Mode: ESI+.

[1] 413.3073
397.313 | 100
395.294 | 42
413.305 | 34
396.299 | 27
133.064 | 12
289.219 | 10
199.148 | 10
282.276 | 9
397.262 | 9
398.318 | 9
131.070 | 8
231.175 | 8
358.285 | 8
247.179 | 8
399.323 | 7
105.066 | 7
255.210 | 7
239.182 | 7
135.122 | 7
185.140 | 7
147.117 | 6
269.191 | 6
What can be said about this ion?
Ion formula probably C27H41O3+. tR 5.3 min.

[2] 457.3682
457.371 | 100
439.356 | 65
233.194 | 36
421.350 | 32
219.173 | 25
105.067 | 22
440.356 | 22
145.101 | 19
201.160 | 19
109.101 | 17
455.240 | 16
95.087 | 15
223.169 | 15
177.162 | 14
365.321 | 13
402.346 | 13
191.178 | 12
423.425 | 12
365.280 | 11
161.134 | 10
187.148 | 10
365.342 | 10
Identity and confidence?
Composition C30H49O3+; not identified further. tR 5.4 min.

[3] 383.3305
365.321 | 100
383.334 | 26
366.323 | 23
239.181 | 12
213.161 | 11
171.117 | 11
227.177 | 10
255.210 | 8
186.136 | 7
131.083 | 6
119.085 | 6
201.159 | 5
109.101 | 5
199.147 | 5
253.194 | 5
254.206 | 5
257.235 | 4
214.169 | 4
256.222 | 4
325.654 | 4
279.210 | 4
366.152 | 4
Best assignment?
C27H43O+; most likely C27H42O as [M+H]+. No structure assigned. (p = 0.87). tR 5.4 min.
Peaks: 383.334 precursor; 365.321 C27H41+ (H2O lost); 255.210 C19H27+ (C8H16O lost); 253.194 C19H25+ (C8H18O lost); 239.181 C18H23+ (C9H20O lost); 199.147 C15H19+ (C12H24O lost); 171.117 C13H15+; 119.085 C9H11+; 109.101 C8H13+
Structure candidates, most likely first: 0.25 7-dehydrodesmosterol, CC(C)=CCCC(C)C1CCC2C3=CC=C4CC(O)CCC4(C)C3CCC21C as [M+H]+; 0.07 CC(C)CCCC(C)C1CCC2C3=CC=C4CC(O)CCC4(C)C3=CCC21C as [M+H]+; 0.06 cholesta-5,7-dien-3beta,24S-diol, CC(C)C(O)CCC(C)C1CCC2C3=CC=C4CC(O)CCC4(C)C3CCC21C as [M+H-H2O]+; 0.05 cholesta-5,7-dien-3beta,25-diol, CC(CCCC(C)(C)O)C1CCC2C3=CC=C4CC(O)CCC4(C)C3CCC21C as [M+H-H2O]+; 0.57 other

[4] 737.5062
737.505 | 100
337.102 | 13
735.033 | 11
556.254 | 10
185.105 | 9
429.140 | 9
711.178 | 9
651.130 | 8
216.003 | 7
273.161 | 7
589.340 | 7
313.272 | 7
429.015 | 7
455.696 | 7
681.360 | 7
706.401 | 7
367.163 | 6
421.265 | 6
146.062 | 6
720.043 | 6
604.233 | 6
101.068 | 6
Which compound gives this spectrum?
Ion formula probably C36H74NaO13+. Another ion of the same compound would help confirm this. tR 5.4 min.

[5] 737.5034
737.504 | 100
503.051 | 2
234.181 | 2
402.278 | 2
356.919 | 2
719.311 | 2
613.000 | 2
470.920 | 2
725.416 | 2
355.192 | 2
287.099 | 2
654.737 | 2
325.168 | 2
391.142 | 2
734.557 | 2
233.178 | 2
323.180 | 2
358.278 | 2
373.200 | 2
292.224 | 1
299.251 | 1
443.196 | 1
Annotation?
Ion formula probably C36H74NaO13+. Another ion of the same compound would help confirm this. tR 5.4 min.

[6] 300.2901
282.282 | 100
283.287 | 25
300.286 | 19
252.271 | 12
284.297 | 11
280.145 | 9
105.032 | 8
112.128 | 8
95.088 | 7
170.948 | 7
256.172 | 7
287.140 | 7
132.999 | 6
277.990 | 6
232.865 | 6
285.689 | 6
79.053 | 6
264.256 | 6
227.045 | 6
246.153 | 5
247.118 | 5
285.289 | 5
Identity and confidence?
C18H38NO2+; most likely C18H37NO2 as [M+H]+. No structure assigned. tR 5.4 min.

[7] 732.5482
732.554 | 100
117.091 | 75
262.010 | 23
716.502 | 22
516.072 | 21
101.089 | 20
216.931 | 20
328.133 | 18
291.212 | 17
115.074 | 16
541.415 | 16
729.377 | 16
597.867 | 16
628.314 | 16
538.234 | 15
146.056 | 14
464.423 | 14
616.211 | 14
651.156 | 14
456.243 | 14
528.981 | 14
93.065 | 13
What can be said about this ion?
Ion formula probably C36H78NO13+. A better scan would help confirm this. tR 5.4 min.

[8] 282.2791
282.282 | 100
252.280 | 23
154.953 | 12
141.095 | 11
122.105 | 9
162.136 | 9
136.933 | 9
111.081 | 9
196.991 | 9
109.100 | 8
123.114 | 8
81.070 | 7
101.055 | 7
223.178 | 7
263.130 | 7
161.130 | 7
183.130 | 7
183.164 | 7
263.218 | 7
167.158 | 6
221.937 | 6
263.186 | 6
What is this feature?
Ion formula probably C18H36NO+. tR 5.4 min.

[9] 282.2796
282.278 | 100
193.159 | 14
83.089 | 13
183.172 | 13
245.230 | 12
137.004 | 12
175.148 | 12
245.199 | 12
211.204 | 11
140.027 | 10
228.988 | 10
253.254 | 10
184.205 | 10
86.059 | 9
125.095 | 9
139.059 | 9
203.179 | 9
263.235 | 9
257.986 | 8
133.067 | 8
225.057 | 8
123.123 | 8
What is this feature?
Ion formula probably C18H36NO+. tR 5.4 min.

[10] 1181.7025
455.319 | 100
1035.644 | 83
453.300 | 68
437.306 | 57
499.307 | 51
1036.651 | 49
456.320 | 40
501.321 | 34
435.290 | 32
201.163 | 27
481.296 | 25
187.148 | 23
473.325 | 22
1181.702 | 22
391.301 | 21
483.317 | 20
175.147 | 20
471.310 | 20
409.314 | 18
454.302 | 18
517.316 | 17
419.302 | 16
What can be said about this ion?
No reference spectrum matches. No confident formula. Mass differences fit C6H10O4 to 1035.644. tR 5.5 min.

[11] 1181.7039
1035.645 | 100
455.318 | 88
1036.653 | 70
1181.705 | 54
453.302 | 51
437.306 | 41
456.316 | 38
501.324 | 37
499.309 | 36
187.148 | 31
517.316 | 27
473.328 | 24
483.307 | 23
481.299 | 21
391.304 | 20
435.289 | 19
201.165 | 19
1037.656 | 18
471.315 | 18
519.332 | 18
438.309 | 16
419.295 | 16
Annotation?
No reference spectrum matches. No confident formula. Mass differences fit C6H10O4 to 1035.645. tR 5.5 min.

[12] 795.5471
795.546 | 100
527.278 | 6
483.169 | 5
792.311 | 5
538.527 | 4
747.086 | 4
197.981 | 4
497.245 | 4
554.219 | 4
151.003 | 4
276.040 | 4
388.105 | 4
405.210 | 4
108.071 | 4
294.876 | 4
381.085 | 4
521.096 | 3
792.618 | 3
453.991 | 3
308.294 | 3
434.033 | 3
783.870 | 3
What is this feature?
Composition C39H80NaO14+; not identified further. Another ion of the same compound would help confirm this. tR 5.7 min.

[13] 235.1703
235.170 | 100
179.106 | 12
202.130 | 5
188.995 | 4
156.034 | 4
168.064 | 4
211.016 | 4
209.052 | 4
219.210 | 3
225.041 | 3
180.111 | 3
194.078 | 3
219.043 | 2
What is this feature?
Ion formula probably C15H23O2+. tR 5.7 min.

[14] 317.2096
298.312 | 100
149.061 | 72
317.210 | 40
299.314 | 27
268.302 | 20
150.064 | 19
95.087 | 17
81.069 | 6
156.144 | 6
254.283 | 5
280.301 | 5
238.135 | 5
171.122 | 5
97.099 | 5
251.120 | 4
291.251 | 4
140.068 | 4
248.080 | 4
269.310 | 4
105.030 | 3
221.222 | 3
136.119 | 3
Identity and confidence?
Ion formula probably C20H29O3+. A better scan would help confirm this. tR 5.9 min.

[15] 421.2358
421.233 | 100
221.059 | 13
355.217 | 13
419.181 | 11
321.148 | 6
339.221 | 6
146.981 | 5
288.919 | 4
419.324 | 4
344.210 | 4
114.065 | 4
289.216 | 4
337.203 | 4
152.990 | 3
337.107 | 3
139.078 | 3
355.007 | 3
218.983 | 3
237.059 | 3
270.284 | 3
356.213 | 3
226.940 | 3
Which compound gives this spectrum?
Composition C18H39NaO7P+; not identified further. A better scan would help confirm this. tR 6.0 min.

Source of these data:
Sample origin: Homo sapiens
Instrument: impact
Sample: material: feces; clinical group: healthy; extract: ethanol-water (9:1); method: C18 reverse phase, ESI positive, Maxis Impact HD; time: day 24
Study: Malawi Legume Study
MassIVE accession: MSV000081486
